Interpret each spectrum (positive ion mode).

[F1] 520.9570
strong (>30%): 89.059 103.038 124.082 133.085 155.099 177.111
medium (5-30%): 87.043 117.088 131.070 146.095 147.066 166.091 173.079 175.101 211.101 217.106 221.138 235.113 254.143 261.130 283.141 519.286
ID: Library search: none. Formula: undetermined. Low-mass fragments fit 131.070 C6H11O3+, 89.059 C4H9O2+. Possible markers: 89.059 (polyethylene glycol unit). tR 3.9 min.

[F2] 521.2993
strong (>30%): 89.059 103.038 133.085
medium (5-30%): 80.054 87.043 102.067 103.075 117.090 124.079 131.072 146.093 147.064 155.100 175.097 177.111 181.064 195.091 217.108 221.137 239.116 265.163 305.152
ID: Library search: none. Formula: undetermined. Low-mass fragments fit 89.059 C4H9O2+. Possible markers: 89.059 (polyethylene glycol unit). tR 3.9 min.

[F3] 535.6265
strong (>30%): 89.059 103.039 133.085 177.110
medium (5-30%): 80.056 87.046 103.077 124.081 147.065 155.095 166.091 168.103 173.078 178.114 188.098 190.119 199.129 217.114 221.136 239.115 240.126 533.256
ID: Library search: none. Formula: undetermined. Low-mass fragments fit 103.039 C4H7O3+, 89.059 C4H9O2+. Possible markers: 89.059 (polyethylene glycol unit). tR 3.9 min.

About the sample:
Sample origin: Homo sapiens
MS platform: maXis
Preparation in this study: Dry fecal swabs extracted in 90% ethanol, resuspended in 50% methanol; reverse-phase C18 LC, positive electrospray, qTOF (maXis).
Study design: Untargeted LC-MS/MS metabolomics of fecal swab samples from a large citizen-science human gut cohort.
Material: feces
Clinical group: healthy
Extract: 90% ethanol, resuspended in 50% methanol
Title: AmericanGut3K dataset
Repository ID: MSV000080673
